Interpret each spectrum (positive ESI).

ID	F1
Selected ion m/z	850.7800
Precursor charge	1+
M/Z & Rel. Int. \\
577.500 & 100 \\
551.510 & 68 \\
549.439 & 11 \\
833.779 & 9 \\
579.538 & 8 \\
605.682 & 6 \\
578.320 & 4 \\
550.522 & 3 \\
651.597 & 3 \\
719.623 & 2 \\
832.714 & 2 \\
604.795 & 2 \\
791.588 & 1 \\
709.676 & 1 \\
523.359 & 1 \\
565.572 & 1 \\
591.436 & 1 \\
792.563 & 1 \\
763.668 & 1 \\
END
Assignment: Tentative composition C53H104NO6+. Confidence 0.85. Retention time: 85.1 min.
Peak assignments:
- 579.538 = C37H71O4+

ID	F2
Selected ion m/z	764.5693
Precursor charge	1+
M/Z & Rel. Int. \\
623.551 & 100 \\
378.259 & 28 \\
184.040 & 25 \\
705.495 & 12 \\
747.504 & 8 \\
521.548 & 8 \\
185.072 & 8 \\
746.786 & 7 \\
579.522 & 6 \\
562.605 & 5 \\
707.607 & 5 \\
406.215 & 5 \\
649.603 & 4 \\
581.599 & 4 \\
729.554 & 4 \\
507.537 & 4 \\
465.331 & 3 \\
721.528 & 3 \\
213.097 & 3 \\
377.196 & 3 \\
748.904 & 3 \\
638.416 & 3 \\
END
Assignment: Neutral losses: C3H9N to 705.495, C2H8NO4P to 623.551. Formula: undetermined. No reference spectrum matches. Retention time: 85.5 min.

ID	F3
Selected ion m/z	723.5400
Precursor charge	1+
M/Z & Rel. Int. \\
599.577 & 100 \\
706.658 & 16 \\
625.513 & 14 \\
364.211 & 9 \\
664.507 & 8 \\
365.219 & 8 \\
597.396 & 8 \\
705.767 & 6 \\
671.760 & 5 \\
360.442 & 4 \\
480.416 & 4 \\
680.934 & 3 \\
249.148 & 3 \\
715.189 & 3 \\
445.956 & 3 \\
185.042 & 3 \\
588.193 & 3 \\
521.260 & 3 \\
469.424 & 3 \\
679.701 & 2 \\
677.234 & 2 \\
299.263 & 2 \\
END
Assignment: Formula candidates: C42H75O9+, score 0.11. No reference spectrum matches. Retention time: 88.9 min.

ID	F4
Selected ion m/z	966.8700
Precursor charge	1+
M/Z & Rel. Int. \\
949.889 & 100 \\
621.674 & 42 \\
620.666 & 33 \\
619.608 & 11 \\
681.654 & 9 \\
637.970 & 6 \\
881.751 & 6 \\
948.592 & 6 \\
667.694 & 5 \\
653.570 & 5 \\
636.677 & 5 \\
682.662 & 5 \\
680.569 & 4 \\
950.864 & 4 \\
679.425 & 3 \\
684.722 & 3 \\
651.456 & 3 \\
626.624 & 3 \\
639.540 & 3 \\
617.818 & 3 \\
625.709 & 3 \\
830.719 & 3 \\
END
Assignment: Tentative composition C63H116NO5+. Another ion of the same compound would help confirm this. Confidence 0.50. Retention time: 71.6 min.
Peak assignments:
- 619.608 = C45H79+
- 620.666 = C42H86NO+
- 667.694 = C44H91O3+
- 681.654 = C47H85O2+
- 682.662 = C43H88NO4+

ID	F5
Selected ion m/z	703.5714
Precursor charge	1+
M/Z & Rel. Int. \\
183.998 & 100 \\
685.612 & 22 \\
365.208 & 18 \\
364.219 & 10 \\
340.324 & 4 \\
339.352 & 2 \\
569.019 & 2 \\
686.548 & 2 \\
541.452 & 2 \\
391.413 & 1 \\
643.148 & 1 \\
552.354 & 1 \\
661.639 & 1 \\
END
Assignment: Formula candidates: C39H80N2O6P+, score 0.17. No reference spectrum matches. Retention time: 84.4 min.

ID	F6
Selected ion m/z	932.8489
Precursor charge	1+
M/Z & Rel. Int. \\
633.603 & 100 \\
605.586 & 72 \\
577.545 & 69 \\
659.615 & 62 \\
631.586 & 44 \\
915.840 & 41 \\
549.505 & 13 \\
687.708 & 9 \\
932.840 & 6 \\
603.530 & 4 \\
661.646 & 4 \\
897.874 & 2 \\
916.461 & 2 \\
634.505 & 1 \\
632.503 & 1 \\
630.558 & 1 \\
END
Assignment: Tentative composition C59H114NO6+. This scan alone may not settle the call. Confidence 0.72. Retention time: 71.2 min.
Peak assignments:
- 603.530 = C39H71O4+
- 605.586 = C40H77O3+
- 631.586 = C38H79O6+
- 659.615 = C40H83O6+
- 915.840 = C59H111O6+

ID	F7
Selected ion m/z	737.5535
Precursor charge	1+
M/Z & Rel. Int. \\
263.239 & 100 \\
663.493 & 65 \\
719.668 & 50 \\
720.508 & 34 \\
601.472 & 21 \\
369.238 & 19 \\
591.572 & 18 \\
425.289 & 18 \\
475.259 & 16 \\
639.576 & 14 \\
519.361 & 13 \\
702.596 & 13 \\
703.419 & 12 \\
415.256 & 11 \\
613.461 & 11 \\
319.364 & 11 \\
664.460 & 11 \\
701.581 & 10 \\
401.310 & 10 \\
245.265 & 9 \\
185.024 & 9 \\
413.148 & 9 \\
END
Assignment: Neutral losses: HCl to 701.581, H3PO4 to 639.576. Formula: undetermined. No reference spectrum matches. Retention time: 75.6 min.

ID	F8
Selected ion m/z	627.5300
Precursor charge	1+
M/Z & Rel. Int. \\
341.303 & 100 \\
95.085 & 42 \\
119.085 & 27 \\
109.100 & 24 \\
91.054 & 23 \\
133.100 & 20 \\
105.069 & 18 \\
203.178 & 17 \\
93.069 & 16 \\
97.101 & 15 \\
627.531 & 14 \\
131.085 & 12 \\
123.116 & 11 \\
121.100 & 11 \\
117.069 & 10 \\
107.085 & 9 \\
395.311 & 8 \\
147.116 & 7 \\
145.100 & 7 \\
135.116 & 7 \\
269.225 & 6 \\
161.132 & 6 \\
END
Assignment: Tentative composition C41H71O4+. Retention time: 76.8 min.
Peak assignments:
- 91.054 = C7H7+
- 93.069 = C7H9+
- 95.085 = C7H11+
- 97.101 = C7H13+
- 105.069 = C8H9+
- 107.085 = C8H11+
- 109.100 = C8H13+
- 117.069 = C9H9+
- 119.085 = C9H11+
- 121.100 = C9H13+
- 123.116 = C9H15+
- 131.085 = C10H11+
- 133.100 = C10H13+
- 135.116 = C10H15+
- 145.100 = C11H13+
- 147.116 = C11H15+
- 161.132 = C12H17+
- 203.178 = C15H23+
- 269.225 = C20H29+
- 341.303 = C21H41O3+
- 395.311 = C24H43O4+
- 627.531 = precursor

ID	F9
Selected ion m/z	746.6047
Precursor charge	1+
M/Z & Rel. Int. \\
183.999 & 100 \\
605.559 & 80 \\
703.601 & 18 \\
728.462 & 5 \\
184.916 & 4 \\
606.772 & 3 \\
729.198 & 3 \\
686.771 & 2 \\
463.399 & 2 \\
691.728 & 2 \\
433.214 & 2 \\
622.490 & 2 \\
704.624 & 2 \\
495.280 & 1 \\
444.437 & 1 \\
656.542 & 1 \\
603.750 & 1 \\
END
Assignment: Neutral losses: HNCO to 703.601. Formula candidates: C42H85NO7P+, score 0.58. Top candidate: [M+H]+ of C42H84NO7P. Assuming C42H85NO7P+: fragment formulas: 703.601 C41H84O6P+, 605.559 C36H78O4P+, 183.999 C3H7NO6P+. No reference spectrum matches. Retention time: 87.8 min.

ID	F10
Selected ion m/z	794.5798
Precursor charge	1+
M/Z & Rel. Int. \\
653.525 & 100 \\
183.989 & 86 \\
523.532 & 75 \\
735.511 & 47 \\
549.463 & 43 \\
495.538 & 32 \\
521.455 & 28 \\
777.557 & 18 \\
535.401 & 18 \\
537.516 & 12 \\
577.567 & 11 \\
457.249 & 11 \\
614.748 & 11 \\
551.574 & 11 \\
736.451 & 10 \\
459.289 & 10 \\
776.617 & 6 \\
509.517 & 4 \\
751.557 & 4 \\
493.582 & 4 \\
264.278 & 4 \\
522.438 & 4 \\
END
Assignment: Neutral losses: NH3 to 777.557, C3H9N to 735.511. Formula: undetermined. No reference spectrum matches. Retention time: 82.9 min.

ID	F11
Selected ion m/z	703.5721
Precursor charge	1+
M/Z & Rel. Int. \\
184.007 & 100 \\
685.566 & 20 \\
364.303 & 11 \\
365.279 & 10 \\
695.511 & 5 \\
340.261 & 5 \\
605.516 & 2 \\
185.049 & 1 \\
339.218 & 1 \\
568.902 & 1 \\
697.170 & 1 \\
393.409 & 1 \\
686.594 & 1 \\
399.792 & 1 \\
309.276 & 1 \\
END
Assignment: Neutral losses: H2O to 685.566. Formula candidates: C39H80N2O6P+, score 0.18. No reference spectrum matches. Retention time: 89.7 min.

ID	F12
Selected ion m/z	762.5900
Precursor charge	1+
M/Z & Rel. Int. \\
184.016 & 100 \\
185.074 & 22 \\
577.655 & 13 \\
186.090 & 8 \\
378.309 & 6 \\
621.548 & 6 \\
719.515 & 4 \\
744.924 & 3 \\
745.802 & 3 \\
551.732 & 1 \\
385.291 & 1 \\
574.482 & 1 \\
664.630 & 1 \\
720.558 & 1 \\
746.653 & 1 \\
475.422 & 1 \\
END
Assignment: Tentative composition C42H85NO8P+. This scan alone may not settle the call. Confidence 0.54. Retention time: 78.6 min.
Peak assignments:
- 184.016 = C7H7NO3P+
- 378.309 = C20H45NO3P+
- 577.655 = C41H85+
- 621.548 = C39H73O5+

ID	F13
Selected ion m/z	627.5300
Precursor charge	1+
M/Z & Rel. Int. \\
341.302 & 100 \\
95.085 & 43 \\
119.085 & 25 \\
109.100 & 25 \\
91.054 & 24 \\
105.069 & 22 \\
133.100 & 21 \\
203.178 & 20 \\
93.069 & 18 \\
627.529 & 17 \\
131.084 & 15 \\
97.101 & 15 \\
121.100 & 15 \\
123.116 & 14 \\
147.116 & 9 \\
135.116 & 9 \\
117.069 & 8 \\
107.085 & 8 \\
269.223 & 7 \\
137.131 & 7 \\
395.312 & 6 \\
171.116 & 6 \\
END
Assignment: Tentative composition C41H71O4+. Retention time: 69.0 min.
Peak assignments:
- 91.054 = C7H7+
- 93.069 = C7H9+
- 95.085 = C7H11+
- 97.101 = C7H13+
- 105.069 = C8H9+
- 107.085 = C8H11+
- 109.100 = C8H13+
- 117.069 = C9H9+
- 119.085 = C9H11+
- 121.100 = C9H13+
- 123.116 = C9H15+
- 131.084 = C10H11+
- 133.100 = C10H13+
- 135.116 = C10H15+
- 137.131 = C10H17+
- 147.116 = C11H15+
- 171.116 = C13H15+
- 203.178 = C15H23+
- 269.223 = C20H29+
- 341.302 = C21H41O3+
- 395.312 = C24H43O4+
- 627.529 = precursor

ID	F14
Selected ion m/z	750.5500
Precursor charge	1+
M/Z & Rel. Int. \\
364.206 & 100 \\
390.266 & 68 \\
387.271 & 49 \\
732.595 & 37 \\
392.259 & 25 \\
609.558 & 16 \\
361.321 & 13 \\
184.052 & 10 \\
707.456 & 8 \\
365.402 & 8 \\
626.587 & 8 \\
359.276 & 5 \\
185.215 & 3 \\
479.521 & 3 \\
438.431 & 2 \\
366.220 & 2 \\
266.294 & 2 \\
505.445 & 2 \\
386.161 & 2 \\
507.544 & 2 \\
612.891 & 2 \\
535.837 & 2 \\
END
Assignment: Formula candidates: C43H76NO9+, score 0.12. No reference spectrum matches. Retention time: 76.3 min.

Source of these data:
Species: Homo sapiens
Acquired on: LTQ Orbitrap Velos
Preparation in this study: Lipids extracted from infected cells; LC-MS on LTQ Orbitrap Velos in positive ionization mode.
Strain: 2B4
Method: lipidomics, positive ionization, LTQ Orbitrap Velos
Treatment: icSARS-CoV delta ORF6 mutant infection
Dose: MOI 5
Material: cells
Time: 72 h post-infection
Title: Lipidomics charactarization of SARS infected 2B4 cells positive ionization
